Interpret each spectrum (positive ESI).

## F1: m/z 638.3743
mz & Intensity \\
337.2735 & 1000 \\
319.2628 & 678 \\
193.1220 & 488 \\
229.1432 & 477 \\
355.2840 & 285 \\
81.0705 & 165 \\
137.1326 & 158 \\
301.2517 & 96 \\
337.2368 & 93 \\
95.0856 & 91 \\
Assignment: Tentative formulas, best first: C30H56NO13+ 0.63. The first would be C30H52O13 as [M+NH4]+. If C30H56NO13+: assigned ions: 355.2840 C21H39O4+, 337.2735 C21H37O3+, 337.2368 C20H33O4+, 319.2628 C21H35O2+, 301.2517 C21H33O+, 229.1432 C12H21O4+, 193.1220 C12H17O2+, 137.1326 C10H17+, 95.0856 C7H11+, 81.0705 C6H9+. RT 349 s.

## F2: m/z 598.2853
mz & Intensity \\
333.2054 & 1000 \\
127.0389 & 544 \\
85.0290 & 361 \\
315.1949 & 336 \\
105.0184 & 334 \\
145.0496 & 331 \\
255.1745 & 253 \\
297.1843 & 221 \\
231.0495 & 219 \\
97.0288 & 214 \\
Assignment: C29H44NO12+; most likely C29H40O12 as [M+NH4]+. No structure assigned. Estimated probability 0.72. RT 363 s.
Fragment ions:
333.2054: C20H29O4+
315.1949: C20H27O3+
297.1843: C20H25O2+
255.1745: C18H23O+
231.0495: C9H11O7+
145.0496: C6H9O4+
127.0389: C6H7O3+
105.0184: C3H5O4+
97.0288: C5H5O2+
85.0290: C4H5O2+

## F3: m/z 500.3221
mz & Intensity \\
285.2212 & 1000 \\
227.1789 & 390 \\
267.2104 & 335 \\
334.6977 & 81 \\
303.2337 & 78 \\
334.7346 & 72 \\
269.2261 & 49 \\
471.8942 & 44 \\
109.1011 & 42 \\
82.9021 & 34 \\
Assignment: C26H46NO8+; most likely C26H42O8 as [M+NH4]+. No structure assigned. Some main peaks are unassigned, so the spectrum may be mixed. RT 389 s.

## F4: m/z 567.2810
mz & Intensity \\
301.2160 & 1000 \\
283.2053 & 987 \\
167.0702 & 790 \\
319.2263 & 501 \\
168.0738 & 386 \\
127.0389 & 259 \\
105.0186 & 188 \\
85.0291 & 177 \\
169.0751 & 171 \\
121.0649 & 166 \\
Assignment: C29H43O11+; most likely C29H42O11 as [M+H]+. No structure assigned. Estimated probability 0.81. RT 378 s.
Fragment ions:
319.2263: C20H31O3+
301.2160: C20H29O2+
283.2053: C20H27O+
167.0702: C9H11O3+
127.0389: C6H7O3+
121.0649: C8H9O+
105.0186: C3H5O4+
85.0291: C4H5O2+

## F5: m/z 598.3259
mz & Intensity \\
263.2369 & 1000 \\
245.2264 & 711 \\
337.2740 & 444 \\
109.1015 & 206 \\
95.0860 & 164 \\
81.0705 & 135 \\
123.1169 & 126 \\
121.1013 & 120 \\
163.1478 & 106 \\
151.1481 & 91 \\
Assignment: Tentatively the lipid SQMG 18:2 (C27H48O11S, [M+NH4]+). Estimated probability 0.57. RT 404 s.
Fragment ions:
337.2740: C21H37O3+
263.2369: C18H31O+
245.2264: C18H29+
163.1478: C12H19+
151.1481: C11H19+
123.1169: C9H15+
121.1013: C9H13+
109.1015: C8H13+
95.0860: C7H11+
81.0705: C6H9+

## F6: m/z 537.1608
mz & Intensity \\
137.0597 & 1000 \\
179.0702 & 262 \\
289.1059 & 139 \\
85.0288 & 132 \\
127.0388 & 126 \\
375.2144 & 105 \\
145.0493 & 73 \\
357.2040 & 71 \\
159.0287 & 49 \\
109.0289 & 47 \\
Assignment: C25H29O13+; most likely C25H28O13 as [M+H]+. No structure assigned. Estimated probability 0.86. RT 332 s.
Fragment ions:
179.0702: C10H11O3+
159.0287: C6H7O5+
145.0493: C6H9O4+
137.0597: C8H9O2+
127.0388: C6H7O3+
109.0289: C6H5O2+
85.0288: C4H5O2+

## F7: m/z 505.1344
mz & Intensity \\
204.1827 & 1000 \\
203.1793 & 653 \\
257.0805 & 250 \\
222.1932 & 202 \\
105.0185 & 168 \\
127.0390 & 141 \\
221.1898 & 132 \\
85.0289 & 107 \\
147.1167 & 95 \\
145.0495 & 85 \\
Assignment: C24H25O12+; most likely C24H24O12 as [M+H]+. No structure assigned. RT 334 s.

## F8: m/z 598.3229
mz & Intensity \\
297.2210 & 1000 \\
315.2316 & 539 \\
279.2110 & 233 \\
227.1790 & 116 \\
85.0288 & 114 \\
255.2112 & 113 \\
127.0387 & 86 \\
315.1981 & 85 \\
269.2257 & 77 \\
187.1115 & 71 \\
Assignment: C30H48NO11+; most likely C30H44O11 as [M+NH4]+. No structure assigned. Estimated probability 0.72. RT 344 s.
Fragment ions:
315.2316: C21H31O2+
297.2210: C21H29O+
279.2110: C21H27+
269.2257: C20H29+
255.2112: C19H27+
227.1790: C17H23+
187.1115: C13H15O+
127.0387: C6H7O3+
85.0288: C4H5O2+

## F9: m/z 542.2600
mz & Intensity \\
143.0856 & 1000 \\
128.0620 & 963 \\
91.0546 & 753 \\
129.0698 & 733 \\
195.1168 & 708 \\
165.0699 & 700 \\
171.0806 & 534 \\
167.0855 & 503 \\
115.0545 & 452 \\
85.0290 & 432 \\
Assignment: Tentative composition C26H40NO11+. Estimated probability 0.62. RT 341 s.
Fragment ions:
195.1168: C15H15+
171.0806: C12H11O+
167.0855: C13H11+
165.0699: C13H9+
143.0856: C11H11+
129.0698: C10H9+
128.0620: C10H8+•
115.0545: C9H7+
91.0546: C7H7+
85.0290: C4H5O2+

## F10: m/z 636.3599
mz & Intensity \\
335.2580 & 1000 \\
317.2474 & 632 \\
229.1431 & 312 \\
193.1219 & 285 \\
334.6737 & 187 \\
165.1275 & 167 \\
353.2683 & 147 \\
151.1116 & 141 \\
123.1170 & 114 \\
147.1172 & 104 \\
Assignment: Tentative composition C30H54NO13+. A better scan would help confirm this. Estimated probability 0.74. RT 362 s.
Fragment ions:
353.2683: C21H37O4+
335.2580: C21H35O3+
317.2474: C21H33O2+
229.1431: C12H21O4+
193.1219: C12H17O2+
165.1275: C11H17O+
151.1116: C10H15O+
147.1172: C11H15+
123.1170: C9H15+

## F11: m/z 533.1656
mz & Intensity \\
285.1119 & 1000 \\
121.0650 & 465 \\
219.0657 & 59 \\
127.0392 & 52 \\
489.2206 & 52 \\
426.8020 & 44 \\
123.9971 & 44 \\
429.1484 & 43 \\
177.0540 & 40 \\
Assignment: Tentative composition C26H29O12+. Estimated probability 0.73. RT 341 s.
Fragment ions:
285.1119: C17H17O4+
219.0657: C12H11O4+
177.0540: C10H9O3+
127.0392: C6H7O3+
121.0650: C8H9O+

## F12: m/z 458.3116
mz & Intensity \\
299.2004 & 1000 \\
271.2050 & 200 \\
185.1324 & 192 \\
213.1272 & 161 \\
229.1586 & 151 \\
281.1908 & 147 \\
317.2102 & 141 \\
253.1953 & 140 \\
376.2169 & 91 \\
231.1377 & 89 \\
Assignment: The ion is C24H44NO7+. Some main peaks are unassigned, so the spectrum may be mixed. RT 345 s.

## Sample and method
Sample origin: Helianthus tuberosus
MS platform: Orbitrap Fusion
Study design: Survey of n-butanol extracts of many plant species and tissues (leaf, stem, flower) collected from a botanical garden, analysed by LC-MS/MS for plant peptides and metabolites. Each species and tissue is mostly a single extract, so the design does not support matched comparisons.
Material: leaf
Setting: botanical garden, adult live plants
Data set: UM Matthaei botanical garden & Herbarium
